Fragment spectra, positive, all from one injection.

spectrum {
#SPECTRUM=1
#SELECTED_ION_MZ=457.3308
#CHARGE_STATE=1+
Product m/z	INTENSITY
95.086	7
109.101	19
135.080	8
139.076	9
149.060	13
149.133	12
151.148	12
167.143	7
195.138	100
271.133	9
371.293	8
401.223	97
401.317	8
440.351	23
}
Best ion formula, uncertain: C29H45O4+. A better scan would help confirm this. (p = 0.84). Observed at 1827 s.
Peaks:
371.293 C25H39O2+ (loss of C4H6O2)
271.133 C17H19O3+
195.138 C12H19O2+
167.143 C11H19O+
151.148 C11H19+
149.133 C11H17+
149.060 C9H9O2+
139.076 C8H11O2+
135.080 C9H11O+
109.101 C8H13+
95.086 C7H11+

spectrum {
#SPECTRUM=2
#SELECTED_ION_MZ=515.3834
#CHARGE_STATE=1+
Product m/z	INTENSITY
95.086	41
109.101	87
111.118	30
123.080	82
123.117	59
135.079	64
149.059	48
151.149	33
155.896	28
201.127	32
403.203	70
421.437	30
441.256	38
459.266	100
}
Fragments with one fitting formula: 151.149 C11H19+, 123.117 C9H15+, 111.118 C8H15+, 109.101 C8H13+, 95.086 C7H11+. No formula scored well. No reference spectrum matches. Observed at 1827 s.

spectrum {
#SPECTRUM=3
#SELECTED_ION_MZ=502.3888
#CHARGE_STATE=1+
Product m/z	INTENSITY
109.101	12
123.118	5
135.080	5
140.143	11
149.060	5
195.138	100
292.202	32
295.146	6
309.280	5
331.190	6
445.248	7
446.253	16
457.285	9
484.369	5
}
Fragments with one fitting formula: 140.143 C9H18N+, 123.118 C9H15+, 109.101 C8H13+. Formula candidates: C31H52NO4+ 0.39. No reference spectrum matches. Observed at 1829 s.

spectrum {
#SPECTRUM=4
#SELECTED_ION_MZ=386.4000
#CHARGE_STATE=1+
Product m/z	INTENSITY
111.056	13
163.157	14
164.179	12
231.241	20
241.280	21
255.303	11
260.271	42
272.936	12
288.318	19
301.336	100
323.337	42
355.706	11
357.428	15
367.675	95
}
Best ion formula, uncertain: C24H52NO2+. A better scan would help confirm this. Much of the strong signal is not assigned to this ion. Observed at 1834 s.

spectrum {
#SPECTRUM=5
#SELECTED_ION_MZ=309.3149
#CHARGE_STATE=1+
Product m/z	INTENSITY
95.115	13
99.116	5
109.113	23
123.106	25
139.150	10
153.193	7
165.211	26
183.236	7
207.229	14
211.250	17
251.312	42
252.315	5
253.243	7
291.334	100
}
Composition C21H41O+; not identified further. A better scan would help confirm this. Much of the strong signal is not assigned to this ion. Observed at 1839 s.

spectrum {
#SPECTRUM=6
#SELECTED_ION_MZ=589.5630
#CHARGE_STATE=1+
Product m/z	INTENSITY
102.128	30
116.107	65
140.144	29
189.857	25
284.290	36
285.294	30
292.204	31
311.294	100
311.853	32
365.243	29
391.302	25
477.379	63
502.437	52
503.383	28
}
Fragments with one fitting formula: 140.144 C9H18N+, 102.128 C6H16N+. No formula scored well. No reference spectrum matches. Observed at 1841 s.

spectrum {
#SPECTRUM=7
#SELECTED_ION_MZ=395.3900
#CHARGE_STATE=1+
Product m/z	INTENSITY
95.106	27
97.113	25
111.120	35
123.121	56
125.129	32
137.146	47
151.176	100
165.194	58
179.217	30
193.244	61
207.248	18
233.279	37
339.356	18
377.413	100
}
Composition C26H51O2+; not identified further. A better scan would help confirm this. Much of the strong signal is not assigned to this ion. Observed at 1844 s.

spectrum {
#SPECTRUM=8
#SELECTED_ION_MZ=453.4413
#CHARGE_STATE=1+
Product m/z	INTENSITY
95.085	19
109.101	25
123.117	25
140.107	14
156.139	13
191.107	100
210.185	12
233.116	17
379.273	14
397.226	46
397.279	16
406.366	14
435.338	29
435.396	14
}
Fragments with one fitting formula: 156.139 C9H18NO+, 123.117 C9H15+, 109.101 C8H13+, 95.085 C7H11+. No formula scored well. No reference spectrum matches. Observed at 1850 s.

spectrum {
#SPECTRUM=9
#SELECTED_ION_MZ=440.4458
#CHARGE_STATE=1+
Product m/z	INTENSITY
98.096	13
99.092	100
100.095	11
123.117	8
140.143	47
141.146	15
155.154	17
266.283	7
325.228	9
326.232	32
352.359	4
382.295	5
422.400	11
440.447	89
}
Best ion formula, uncertain: C28H58NO2+. A better scan would help confirm this. Observed at 1850 s.

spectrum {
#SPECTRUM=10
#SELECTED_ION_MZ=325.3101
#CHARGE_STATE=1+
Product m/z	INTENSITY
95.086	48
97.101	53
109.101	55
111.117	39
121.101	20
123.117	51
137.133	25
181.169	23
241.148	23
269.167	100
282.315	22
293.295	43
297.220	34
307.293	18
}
C21H41O2+; most likely C21H40O2 as [M+H]+. No structure assigned. (p = 0.83). Observed at 1855 s.
Peaks:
137.133 C10H17+
123.117 C9H15+
121.101 C9H13+
111.117 C8H15+
109.101 C8H13+
97.101 C7H13+
95.086 C7H11+

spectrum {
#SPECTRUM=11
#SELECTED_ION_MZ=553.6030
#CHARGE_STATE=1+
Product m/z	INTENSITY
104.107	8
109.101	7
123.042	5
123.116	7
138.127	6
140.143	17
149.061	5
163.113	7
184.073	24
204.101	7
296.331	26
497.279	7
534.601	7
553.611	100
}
Fragments with one fitting formula: 163.113 C11H15O+, 140.143 C9H18N+, 123.116 C9H15+, 109.101 C8H13+, 104.107 C5H14NO+. Commonly read as 104.107 (choline), though other structures fit. No formula scored well. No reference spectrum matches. Observed at 1855 s.

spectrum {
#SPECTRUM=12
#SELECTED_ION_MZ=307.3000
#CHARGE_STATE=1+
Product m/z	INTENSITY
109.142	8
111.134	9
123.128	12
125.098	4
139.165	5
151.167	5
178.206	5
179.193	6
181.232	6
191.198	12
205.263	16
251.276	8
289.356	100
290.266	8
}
Composition C21H39O+; not identified further. A better scan would help confirm this. Much of the strong signal is not assigned to this ion. Observed at 1869 s.

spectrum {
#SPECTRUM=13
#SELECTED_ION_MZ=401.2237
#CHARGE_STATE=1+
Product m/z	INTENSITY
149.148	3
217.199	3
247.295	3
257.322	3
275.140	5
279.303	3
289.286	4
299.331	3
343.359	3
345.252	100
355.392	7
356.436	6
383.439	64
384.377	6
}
Best ion formula, uncertain: C23H33N2O2S+. Observed at 1872 s.

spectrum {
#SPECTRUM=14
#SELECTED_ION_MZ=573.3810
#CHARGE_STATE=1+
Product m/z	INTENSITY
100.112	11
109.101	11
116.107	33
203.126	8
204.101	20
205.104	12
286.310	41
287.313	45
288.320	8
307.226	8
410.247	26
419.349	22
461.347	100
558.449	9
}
Fragments with one fitting formula: 109.101 C8H13+, 100.112 C6H14N+. No formula scored well. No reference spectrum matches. Observed at 1872 s.

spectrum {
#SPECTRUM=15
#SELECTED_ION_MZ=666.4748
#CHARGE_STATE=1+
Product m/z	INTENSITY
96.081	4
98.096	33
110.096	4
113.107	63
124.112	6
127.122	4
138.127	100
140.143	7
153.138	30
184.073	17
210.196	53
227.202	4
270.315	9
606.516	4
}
Fragments with one fitting formula: 153.138 C9H17N2+, 140.143 C9H18N+, 138.127 C9H16N+, 124.112 C8H14N+, 113.107 C6H13N2+, 98.096 C6H12N+. No formula scored well. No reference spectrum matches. Observed at 1878 s.

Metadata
Species: Homo sapiens
MS platform: LTQ Orbitrap Velos
Study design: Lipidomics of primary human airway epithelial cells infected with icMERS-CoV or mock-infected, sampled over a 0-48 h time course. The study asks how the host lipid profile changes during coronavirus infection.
This injection: method: lipidomics LC-MS/MS positive mode, HSS T3 column, LTQ Orbitrap Velos; time: 12 h; material: primary human airway epithelial cells; treatment: mock infection
Dataset: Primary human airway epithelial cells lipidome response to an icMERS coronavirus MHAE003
